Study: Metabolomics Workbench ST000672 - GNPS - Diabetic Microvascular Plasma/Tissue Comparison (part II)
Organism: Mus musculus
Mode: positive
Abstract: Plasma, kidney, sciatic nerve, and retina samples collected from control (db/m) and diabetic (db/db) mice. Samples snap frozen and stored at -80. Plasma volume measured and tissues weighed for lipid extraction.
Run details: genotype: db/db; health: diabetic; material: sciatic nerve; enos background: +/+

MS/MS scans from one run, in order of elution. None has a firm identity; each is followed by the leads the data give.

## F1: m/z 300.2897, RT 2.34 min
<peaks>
62.063|6
71.091|1
88.114|2
95.087|2
100.114|2
130.940|1
133.087|3
177.115|2
180.975|1
247.163|2
247.242|2 "C18H31+ loss of 2 H2O + NH3"
252.273|2
265.218|3
282.279|19 "C18H36NO+ loss of H2O"
283.174|16
283.213|2
283.262|13 "C18H35O2+ loss of NH3"
300.290|100 "C18H38NO2+ (precursor)"
</peaks>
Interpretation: [M+H]+ of C18H37NO2; a weak lead is Palmitoylethanolamide, CCCCCCCCCCCCCCCC(=O)NCCO or something close to it.
Structure candidates for C18H37NO2 [M+H]+, most likely first: Palmitoylethanolamide, CCCCCCCCCCCCCCCC(=O)NCCO, p=0.54; none of these, p=0.46

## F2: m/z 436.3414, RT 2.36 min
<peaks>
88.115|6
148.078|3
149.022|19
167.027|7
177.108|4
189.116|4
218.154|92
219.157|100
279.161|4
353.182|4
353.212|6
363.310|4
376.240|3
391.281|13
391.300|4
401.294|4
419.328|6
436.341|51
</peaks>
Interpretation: The ion is C26H46NO4+. A better scan would help confirm this.

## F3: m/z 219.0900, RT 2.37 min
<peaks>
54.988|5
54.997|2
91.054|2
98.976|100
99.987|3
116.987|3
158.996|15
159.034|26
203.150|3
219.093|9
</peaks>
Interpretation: Reads as metal adduct ion.

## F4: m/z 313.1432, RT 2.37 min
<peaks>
59.063|15
65.047|3
88.116|2
91.055|76 "C7H7+"
102.137|3
109.100|4
149.024|100 "C8H5O3+"
195.102|5 "C11H15O3+"
205.086|24 "C12H13O3+"
268.269|16
295.195|3
313.143|18 "C19H21O4+ (precursor)"
</peaks>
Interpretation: [M+H]+ of C19H20O4; probably Benzyl butyl phthalate, CCCCOC(=O)c1ccccc1C(=O)OCc1ccccc1 or a near isomer. Class: Benzene and substituted derivatives.
Structure candidates for C19H20O4 [M+H]+, most likely first: Benzyl butyl phthalate, CCCCOC(=O)c1ccccc1C(=O)OCc1ccccc1, p=0.44; none of these, p=0.56

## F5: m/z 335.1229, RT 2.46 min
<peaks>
149.022|19 "C6H6NaO3+"
155.001|2
233.119|3 "C14H17O3+"
256.964|2
274.938|2
335.127|100 "C19H20NaO4+ (precursor)"
</peaks>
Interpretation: [M+Na]+ of C19H20O4; a weak lead is Benzyl butyl phthalate, CCCCOC(=O)c1ccccc1C(=O)OCc1ccccc1 or something close to it. This ion alone may not settle the call.

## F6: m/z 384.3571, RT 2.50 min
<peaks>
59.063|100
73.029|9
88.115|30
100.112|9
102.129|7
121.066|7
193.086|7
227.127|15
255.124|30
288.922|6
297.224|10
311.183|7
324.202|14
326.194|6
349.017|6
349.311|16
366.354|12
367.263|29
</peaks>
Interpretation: Small ions: 121.066 C8H9O+, 102.129 C6H16N+, 100.112 C6H14N+, 73.029 C3H5O2+.

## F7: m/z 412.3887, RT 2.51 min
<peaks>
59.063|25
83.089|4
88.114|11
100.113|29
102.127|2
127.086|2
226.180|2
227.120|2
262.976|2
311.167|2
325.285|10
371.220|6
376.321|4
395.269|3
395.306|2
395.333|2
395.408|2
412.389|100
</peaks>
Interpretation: Small ions: 102.127 C6H16N+, 100.113 C6H14N+.

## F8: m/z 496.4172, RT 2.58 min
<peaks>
88.112|2
89.061|3
104.108|2
133.086|6
177.113|4
184.073|15
239.152|2
265.167|2
283.174|13 "C12H27O7+"
285.278|2
331.310|2
355.319|1
393.293|5
435.360|2
452.367|13
478.330|6
479.394|51 "C26H55O7+ loss of NH3"
496.420|100 "C26H58NO7+ (precursor)"
</peaks>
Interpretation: Ion C26H58NO7+, likely [M+NH4]+ of C26H54O7; structure open. A better scan would help confirm this.
Structure candidates for C26H54O7 [M+NH4]+, most likely first: 3,6,9,12,15,18-Hexaoxadotriacontan-1-ol, CCCCCCCCCCCCCCOCCOCCOCCOCCOCCOCCO, p=0.30; CCCCCCCCCCCCC(C)OCCOCCOCCOCCOCCOCCO (in silico), p=0.05; none of these, p=0.65

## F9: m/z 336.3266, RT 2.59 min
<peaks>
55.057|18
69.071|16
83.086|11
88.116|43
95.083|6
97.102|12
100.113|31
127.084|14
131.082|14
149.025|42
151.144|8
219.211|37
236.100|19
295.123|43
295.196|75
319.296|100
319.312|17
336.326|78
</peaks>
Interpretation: Best ion formula, uncertain: C22H42NO+. This ion alone may not settle the call.

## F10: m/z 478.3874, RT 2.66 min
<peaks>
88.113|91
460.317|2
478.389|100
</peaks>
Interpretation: Best ion formula, uncertain: C29H52NO4+. A better scan would help confirm this.

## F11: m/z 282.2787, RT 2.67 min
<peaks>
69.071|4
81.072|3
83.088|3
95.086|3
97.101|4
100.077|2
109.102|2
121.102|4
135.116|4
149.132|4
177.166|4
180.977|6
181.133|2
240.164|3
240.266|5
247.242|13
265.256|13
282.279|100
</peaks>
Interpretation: Ion C18H36NO+, likely [M+H]+ of C18H35NO; structure open.

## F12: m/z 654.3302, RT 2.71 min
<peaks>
337.019|6
525.187|16
570.355|2
581.239|51
637.304|100 "C33H51O8P2+ loss of NH3"
654.339|23 "C33H54NO8P2+ (precursor)"
</peaks>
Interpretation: [M+NH4]+ of C33H50O8P2; best candidate, uncertain: CC(C)(C)c1ccc(OP2(=O)OCC3(CO2)COP(=O)(Oc2ccc(C(C)(C)C)cc2C(C)(C)C)OC3)c(C(C)(C)C)c1.
Structure candidates for C33H50O8P2 [M+NH4]+, most likely first: CC(C)(C)c1ccc(OP2(=O)OCC3(CO2)COP(=O)(Oc2ccc(C(C)(C)C)cc2C(C)(C)C)OC3)c(C(C)(C)C)c1, p=0.63; none of these, p=0.37

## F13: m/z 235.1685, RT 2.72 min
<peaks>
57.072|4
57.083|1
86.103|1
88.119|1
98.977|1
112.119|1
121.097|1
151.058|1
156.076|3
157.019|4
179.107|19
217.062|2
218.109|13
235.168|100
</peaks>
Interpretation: Ion C15H23O2+, likely [M+H]+ of C15H22O2; structure open.

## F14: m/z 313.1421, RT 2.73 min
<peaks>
65.043|3
91.056|69
121.030|4
149.023|100 "C8H5O3+"
184.107|2
205.087|30 "C12H13O3+"
212.124|4
222.134|2
239.069|6
245.223|2
271.941|5
295.187|3
296.159|2
296.200|3
313.145|49 "C19H21O4+ (precursor)"
</peaks>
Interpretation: [M+H]+ of C19H20O4; probably Benzyl butyl phthalate, CCCCOC(=O)c1ccccc1C(=O)OCc1ccccc1 or a near isomer. Class: Benzene and substituted derivatives. A better scan would help confirm this.
Structure candidates for C19H20O4 [M+H]+, most likely first: Benzyl butyl phthalate, CCCCOC(=O)c1ccccc1C(=O)OCc1ccccc1, p=0.79; none of these, p=0.21

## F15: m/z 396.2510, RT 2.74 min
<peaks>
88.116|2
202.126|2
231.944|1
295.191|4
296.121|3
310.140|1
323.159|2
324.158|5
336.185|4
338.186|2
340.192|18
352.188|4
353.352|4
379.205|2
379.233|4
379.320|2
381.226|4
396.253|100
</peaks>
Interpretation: Best ion formula, uncertain: C25H34NO3+. A better scan would help confirm this.
